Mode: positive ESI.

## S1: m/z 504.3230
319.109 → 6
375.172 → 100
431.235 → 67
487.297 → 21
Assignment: Best ion formula, uncertain: C29H47NO4P+. Estimated probability 0.59. Elutes at 6.1 min.
Peak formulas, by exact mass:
m/z 319.109 C17H20O4P+
m/z 375.172 C21H28O4P+
m/z 431.235 C25H36O4P+ (C4H11N lost)
m/z 487.297 C29H44O4P+ (NH3 lost)
Chance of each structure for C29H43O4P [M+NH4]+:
CC(C)(C)c1cc2c(c(C(C)(C)C)c1)OP(=O)(O)Oc1c(cc(C(C)(C)C)cc1C(C)(C)C)C2 (47%)
none of these (53%)

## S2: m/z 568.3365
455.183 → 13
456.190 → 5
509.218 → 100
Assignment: Composition C28H52NNaO7P+; not identified further. This scan alone may not settle the call. Some main peaks are unassigned, so the spectrum may be mixed. Elutes at 7.1 min.

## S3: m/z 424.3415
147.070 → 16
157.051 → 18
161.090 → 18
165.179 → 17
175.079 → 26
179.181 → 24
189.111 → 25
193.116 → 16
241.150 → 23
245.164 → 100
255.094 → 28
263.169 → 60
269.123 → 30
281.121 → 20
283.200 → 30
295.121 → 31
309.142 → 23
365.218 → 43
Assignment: Best ion formula, uncertain: C25H46NO4+. This scan alone may not settle the call. Elutes at 6.6 min.

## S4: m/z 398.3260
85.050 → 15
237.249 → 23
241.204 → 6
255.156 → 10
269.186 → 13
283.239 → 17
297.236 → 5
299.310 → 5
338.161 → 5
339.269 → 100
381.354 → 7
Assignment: Best ion formula, uncertain: C23H44NO4+. This scan alone may not settle the call. Some main peaks are unassigned, so the spectrum may be mixed. Elutes at 6.4 min.

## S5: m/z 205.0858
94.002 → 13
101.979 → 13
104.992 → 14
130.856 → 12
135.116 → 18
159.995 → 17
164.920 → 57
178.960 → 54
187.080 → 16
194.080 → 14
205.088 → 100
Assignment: Best ion formula, uncertain: C12H13O3+. This scan alone may not settle the call. Elutes at 5.6 min.

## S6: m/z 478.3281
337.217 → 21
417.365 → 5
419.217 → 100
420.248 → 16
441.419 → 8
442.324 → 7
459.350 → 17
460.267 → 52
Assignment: Composition C24H49NO6P+; not identified further. This scan alone may not settle the call. Some main peaks are unassigned, so the spectrum may be mixed. Elutes at 7.4 min.

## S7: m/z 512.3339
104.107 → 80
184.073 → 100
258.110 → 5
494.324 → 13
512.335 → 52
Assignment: A weak lead: LPC 16:0;O, C24H50NO8P, [M+H]+. Estimated probability 0.99. Elutes at 6.7 min.
Peak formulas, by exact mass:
m/z 104.107 C5H14NO+
m/z 184.073 C5H15NO4P+
m/z 258.110 C8H21NO6P+
m/z 494.324 C24H49NO7P+ (H2O lost)
m/z 512.335 C24H51NO8P+ (precursor)

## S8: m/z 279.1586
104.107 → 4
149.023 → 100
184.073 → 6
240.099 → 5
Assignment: C16H23O4+; most likely C16H22O4 as [M+H]+. No structure assigned. Likely class: Benzene and substituted derivatives. This scan alone may not settle the call. Estimated probability 0.88. Elutes at 7.0 min.
Peak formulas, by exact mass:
m/z 149.023 C8H5O3+
Chance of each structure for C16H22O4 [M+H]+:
Diisobutyl phthalate, CC(C)COC(=O)c1ccccc1C(=O)OCC(C)C (27%)
Dibutyl phthalate, CCCCOC(=O)c1ccccc1C(=O)OCCCC (6%)
Octyl hydrogen phthalate, CCCCCCCCOC(=O)c1ccccc1C(=O)O (4%)
none of these (63%)

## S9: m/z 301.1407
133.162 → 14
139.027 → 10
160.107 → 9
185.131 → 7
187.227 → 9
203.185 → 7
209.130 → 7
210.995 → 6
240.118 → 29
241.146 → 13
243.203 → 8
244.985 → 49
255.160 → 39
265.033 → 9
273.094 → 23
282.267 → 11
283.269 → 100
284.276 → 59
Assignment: Composition C16H22NaO4+; not identified further. Another ion of the same compound would help confirm this. Some main peaks are unassigned, so the spectrum may be mixed. Elutes at 7.3 min.

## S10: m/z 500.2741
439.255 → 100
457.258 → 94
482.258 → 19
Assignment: Composition C23H44NNaO7P+; not identified further. This scan alone may not settle the call. Elutes at 7.1 min.

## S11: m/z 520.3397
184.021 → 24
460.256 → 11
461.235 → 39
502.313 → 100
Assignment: Best ion formula, uncertain: C26H51NO7P+. This scan alone may not settle the call. Some main peaks are unassigned, so the spectrum may be mixed. Elutes at 7.4 min.

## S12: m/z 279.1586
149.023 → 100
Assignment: C16H23O4+; most likely C16H22O4 as [M+H]+. No structure assigned. Likely class: Benzene and substituted derivatives. Estimated probability 0.90. Elutes at 6.5 min.
Peak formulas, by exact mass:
m/z 149.023 C8H5O3+
Chance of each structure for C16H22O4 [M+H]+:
Dibutyl phthalate, CCCCOC(=O)c1ccccc1C(=O)OCCCC (30%)
Diisobutyl phthalate, CC(C)COC(=O)c1ccccc1C(=O)OCC(C)C (8%)
MEHP, CCCCC(CC)COC(=O)c1ccccc1C(=O)O (5%)
Octyl hydrogen phthalate, CCCCCCCCOC(=O)c1ccccc1C(=O)O (5%)
none of these (52%)

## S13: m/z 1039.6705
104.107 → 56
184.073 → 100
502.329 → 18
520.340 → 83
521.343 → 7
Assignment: Best ion formula, uncertain: C52H101N2O14P2+. Likely class: Glycerophospholipids. Estimated probability 0.84. Elutes at 6.9 min.
Peak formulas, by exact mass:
m/z 104.107 C5H14NO+
m/z 184.073 C5H15NO4P+
m/z 502.329 C26H49NO6P+

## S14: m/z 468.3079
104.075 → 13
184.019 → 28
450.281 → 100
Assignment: Composition C22H47NO7P+; not identified further. This scan alone may not settle the call. Some main peaks are unassigned, so the spectrum may be mixed. Elutes at 6.3 min.

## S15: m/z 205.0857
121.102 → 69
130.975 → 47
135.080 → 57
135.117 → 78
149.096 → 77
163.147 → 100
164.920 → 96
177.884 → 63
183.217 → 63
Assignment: Best ion formula, uncertain: C12H13O3+. This scan alone may not settle the call. Elutes at 7.5 min.

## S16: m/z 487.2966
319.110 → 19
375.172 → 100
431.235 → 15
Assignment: [M+H]+ of C29H43O4P; best candidate, uncertain: CC(C)(C)c1cc2c(c(C(C)(C)C)c1)OP(=O)(O)Oc1c(cc(C(C)(C)C)cc1C(C)(C)C)C2. Likely class: Organic phosphoric acids and derivatives. Estimated probability 0.54. Elutes at 6.1 min.
Peak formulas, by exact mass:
m/z 319.110 C17H20O4P+
m/z 375.172 C21H28O4P+
m/z 431.235 C25H36O4P+ (C4H8 lost)
Chance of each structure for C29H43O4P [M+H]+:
CC(C)(C)c1cc2c(c(C(C)(C)C)c1)OP(=O)(O)Oc1c(cc(C(C)(C)C)cc1C(C)(C)C)C2 (54%)
CC(C)(C)c1ccc2c(C(C)(C)C)c1Cc1c(C(C)(C)C)ccc(c1C(C)(C)C)OP(=O)(O)O2 (4%)
COP1(=O)Oc2c(cc(C(C)(C)C)cc2C(C)(C)C)-c2cc(C(C)(C)C)cc(C(C)(C)C)c2O1 (4%)
CC(C)(C)c1cc2c(c(C(C)(C)C)c1)Cc1c(cc(C(C)(C)C)cc1C(C)(C)C)OP(=O)(O)O2 (4%)
none of these (34%)

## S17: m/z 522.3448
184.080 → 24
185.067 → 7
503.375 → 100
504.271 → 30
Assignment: Best ion formula, uncertain: C26H51NO7P+. What was isolated is the M+2 isotope of that ion. Elutes at 6.9 min.

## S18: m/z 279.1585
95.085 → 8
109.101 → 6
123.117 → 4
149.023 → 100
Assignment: Tentatively Dibutyl phthalate, CCCCOC(=O)c1ccccc1C(=O)OCCCC or a related isomer (C16H22O4, [M+H]+). Likely class: Benzene and substituted derivatives. Estimated probability 0.51. Elutes at 7.4 min.
Peak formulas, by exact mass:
m/z 95.085 C7H11+
m/z 109.101 C8H13+
m/z 123.117 C9H15+
m/z 149.023 C8H5O3+
Chance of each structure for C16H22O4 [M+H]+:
Dibutyl phthalate, CCCCOC(=O)c1ccccc1C(=O)OCCCC (51%)
Diisobutyl phthalate, CC(C)COC(=O)c1ccccc1C(=O)OCC(C)C (7%)
MEHP, CCCCC(CC)COC(=O)c1ccccc1C(=O)O (5%)
none of these (37%)

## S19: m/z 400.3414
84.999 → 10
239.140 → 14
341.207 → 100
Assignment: Best ion formula, uncertain: C23H46NO4+. Some main peaks are unassigned, so the spectrum may be mixed. Elutes at 7.3 min.

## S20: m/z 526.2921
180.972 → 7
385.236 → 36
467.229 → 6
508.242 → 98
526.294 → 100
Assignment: Best ion formula, uncertain: C30H36N7O2+. This scan alone may not settle the call. Elutes at 6.8 min.

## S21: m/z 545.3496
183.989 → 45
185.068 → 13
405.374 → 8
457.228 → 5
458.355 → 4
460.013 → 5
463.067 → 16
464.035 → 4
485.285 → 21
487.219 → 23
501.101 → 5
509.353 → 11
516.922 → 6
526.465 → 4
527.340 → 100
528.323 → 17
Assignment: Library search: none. Formula: undetermined. Precursor loses NH3 to 528.323, H2O to 527.340. Elutes at 6.5 min.

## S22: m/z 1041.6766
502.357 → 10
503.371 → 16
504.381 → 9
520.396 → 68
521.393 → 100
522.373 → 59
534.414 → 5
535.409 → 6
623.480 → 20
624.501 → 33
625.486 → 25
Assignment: Best ion formula, uncertain: C52H101N2O14P2+. What was isolated is the M+2 isotope of that ion. Elutes at 6.9 min.

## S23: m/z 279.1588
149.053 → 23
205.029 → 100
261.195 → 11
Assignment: Composition C16H23O4+; not identified further. This scan alone may not settle the call. Some main peaks are unassigned, so the spectrum may be mixed. Elutes at 6.0 min.

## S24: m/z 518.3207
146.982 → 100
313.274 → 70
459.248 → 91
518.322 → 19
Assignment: A weak lead: LPC 16:0, C24H50NO7P, [M+Na]+. Estimated probability 0.64. Elutes at 7.3 min.
Peak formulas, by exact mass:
m/z 146.982 C2H5NaO4P+
m/z 313.274 C19H37O3+
m/z 459.248 C21H41NaO7P+ (C3H9N lost)
m/z 518.322 C24H50NNaO7P+ (precursor)

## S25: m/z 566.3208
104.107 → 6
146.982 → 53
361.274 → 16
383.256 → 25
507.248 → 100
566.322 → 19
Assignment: Probably LPC 20:4, C28H50NO7P, as [M+Na]+. Estimated probability 0.85. Elutes at 6.6 min.
Peak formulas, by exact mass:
m/z 104.107 C5H14NO+
m/z 146.982 C2H5NaO4P+
m/z 361.274 C23H37O3+
m/z 507.248 C25H41NaO7P+ (C3H9N lost)
m/z 566.322 C28H50NNaO7P+ (precursor)

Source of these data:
Mass spectrometer: LTQ Velos ETD
Run type: pooled QC
Method: LC-MS/MS lipidomics positive mode
Project: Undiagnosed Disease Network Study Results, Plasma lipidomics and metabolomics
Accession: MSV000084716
